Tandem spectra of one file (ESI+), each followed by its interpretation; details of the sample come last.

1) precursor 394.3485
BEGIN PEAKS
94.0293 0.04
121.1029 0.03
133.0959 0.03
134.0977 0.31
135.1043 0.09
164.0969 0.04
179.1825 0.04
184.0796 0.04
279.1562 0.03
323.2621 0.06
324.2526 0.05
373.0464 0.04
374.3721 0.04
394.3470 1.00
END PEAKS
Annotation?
[M+H]+ of C28H43N; a weak lead is DODPA, CC(C)(C)CC(C)(C)c1ccc(Nc2ccc(C(C)(C)CC(C)(C)C)cc2)cc1 or something close to it. Eluted at 632 s.

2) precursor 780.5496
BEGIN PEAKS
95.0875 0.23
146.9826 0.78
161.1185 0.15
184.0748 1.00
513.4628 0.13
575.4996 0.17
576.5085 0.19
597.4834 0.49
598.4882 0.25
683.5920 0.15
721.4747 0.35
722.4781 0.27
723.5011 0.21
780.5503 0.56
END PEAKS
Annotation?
Likely formula C44H78NO8P ([M+H]+, ion C44H79NO8P+). Eluted at 634 s.
Peak formulas, by exact mass: 780.5503 = precursor; 723.5011 = C41H72O8P+ (C3H7N lost); 722.4781 = C40H69NO8P+ (C4H10 lost); 721.4747 = C41H70O8P+ (C3H9N lost); 576.5085 = C33H71NO4P+; 161.1185 = C8H17O3+

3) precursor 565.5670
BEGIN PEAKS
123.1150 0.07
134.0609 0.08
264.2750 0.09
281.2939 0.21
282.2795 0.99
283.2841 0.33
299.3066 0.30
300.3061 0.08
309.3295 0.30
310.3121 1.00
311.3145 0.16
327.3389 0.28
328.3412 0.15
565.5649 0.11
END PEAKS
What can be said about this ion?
Likely formula C36H72N2O2 ([M+H]+, ion C36H73N2O2+). Eluted at 646 s.
Candidates for C36H72N2O2 [M+H]+, with the chance of each: N-[2-(hexadecanoylamino)ethyl]octadecanamide, CCCCCCCCCCCCCCCCCC(=O)NCCNC(=O)CCCCCCCCCCCCCCC, p=0.20; N-[4-(hexadecanoylamino)butyl]hexadecanamide, CCCCCCCCCCCCCCCC(=O)NCCCCNC(=O)CCCCCCCCCCCCCCC, p=0.13; something else, p=0.67
Peak formulas, by exact mass: 565.5649 = precursor; 327.3389 = C20H43N2O+; 310.3121 = C20H40NO+; 299.3066 = C18H39N2O+; 282.2795 = C18H36NO+; 281.2939 = C18H37N2+

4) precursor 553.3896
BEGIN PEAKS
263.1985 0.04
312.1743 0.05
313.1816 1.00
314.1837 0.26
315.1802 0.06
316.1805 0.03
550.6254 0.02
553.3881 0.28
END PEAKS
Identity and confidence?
Likely formula C30H58O5S ([M+Na]+, ion C30H58NaO5S+). Eluted at 652 s.
Candidates for C30H58O5S [M+Na]+, with the chance of each: Didodecyl 3,3'-sulphinylbispropionate, CCCCCCCCCCCCOC(=O)CC[S+]([O-])CCC(=O)OCCCCCCCCCCCC, p=0.37; something else, p=0.63

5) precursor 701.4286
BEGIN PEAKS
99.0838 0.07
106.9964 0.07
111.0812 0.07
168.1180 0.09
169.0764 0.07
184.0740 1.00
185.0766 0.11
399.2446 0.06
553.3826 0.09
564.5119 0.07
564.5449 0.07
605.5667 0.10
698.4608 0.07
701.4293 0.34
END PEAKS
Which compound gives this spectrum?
Fragments with one fitting formula: 111.0812 C7H11O+. Eluted at 654 s.

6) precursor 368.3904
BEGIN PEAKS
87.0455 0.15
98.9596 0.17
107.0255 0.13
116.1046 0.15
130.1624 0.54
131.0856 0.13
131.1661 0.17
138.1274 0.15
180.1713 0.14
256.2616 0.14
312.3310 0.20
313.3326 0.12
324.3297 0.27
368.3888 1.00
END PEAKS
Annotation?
Tentative composition C24H50NO+. A better scan would help confirm this. Eluted at 662 s.

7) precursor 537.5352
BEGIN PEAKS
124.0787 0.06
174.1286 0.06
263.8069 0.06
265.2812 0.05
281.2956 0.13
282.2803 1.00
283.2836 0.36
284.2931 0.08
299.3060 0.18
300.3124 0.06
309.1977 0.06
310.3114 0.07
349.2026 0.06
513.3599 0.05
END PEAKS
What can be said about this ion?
Tentative composition C34H69N2O2+. Eluted at 664 s.
Candidates for C34H68N2O2 [M+H]+, with the chance of each: N-[2-(hexadecanoylamino)ethyl]hexadecanamide, CCCCCCCCCCCCCCCC(=O)NCCNC(=O)CCCCCCCCCCCCCCC, p=0.29; something else, p=0.71
Peak formulas, by exact mass: 310.3114 = C20H40NO+; 299.3060 = C18H39N2O+; 284.2931 = C18H38NO+; 282.2803 = C18H36NO+; 281.2956 = C18H37N2+; 174.1286 = C12H16N+

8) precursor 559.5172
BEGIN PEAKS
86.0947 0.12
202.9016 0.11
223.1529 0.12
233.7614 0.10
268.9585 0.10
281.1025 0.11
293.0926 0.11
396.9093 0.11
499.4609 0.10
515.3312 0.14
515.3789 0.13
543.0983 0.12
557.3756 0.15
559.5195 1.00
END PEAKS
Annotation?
The ion is C34H68N2NaO2+. Another ion of the same compound would help confirm this. Eluted at 666 s.

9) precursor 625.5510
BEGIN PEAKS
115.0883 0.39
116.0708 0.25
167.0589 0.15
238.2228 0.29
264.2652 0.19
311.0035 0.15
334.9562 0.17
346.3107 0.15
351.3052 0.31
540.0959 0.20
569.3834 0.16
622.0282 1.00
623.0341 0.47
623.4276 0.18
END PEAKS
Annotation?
Fragments with one fitting formula: 116.0708 C5H10NO2+. Eluted at 667 s.

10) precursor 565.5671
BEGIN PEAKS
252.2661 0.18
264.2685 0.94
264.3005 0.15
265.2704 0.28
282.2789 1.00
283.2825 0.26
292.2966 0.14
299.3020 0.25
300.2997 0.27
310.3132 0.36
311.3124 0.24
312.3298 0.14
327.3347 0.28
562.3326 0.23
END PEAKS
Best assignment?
Tentative composition C36H73N2O2+. Eluted at 684 s.

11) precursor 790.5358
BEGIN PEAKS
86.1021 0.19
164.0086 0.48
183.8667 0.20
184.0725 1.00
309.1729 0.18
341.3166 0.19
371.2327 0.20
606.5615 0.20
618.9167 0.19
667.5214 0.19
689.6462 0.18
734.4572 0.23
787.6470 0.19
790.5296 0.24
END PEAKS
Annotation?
Tentative composition C45H77NO8P+. A better scan would help confirm this. Eluted at 692 s.

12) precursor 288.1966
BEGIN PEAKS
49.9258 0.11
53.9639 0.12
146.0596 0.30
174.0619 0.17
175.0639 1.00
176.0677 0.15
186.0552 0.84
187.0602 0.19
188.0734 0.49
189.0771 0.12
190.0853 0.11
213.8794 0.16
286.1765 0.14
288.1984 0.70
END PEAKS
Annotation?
The ion is C18H26NO2+. Some main peaks are unassigned, so the spectrum may be mixed. Eluted at 694 s.

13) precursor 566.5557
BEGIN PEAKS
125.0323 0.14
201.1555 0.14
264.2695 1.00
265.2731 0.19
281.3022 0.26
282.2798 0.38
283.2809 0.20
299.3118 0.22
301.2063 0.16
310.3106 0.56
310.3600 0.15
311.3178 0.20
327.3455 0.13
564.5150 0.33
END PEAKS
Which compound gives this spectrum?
The ion is C36H72NO3+. A better scan would help confirm this. Eluted at 694 s.

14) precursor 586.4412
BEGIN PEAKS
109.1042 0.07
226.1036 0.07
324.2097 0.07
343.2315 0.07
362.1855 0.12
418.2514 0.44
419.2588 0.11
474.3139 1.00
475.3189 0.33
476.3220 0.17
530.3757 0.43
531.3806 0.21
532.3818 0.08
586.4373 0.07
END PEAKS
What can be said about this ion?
Tentative composition C38H56N3O2+. A better scan would help confirm this. Eluted at 704 s.
Peak formulas, by exact mass: 586.4373 = precursor; 530.3757 = C34H48N3O2+ (C4H8 lost); 474.3139 = C30H40N3O2+; 418.2514 = C26H32N3O2+; 362.1855 = C22H24N3O2+; 324.2097 = C20H26N3O+

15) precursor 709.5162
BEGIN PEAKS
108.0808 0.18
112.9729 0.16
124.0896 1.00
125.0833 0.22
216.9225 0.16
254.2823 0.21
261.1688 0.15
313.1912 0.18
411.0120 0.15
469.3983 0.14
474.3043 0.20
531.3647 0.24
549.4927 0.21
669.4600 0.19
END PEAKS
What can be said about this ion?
Fragments with one fitting formula: 108.0808 C7H10N+. Eluted at 706 s.

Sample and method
MS platform: maXis
Study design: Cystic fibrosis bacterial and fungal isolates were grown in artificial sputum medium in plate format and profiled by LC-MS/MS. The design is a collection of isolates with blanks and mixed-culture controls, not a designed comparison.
Sample: run type: blank
Data set: CF Strains ASM Media
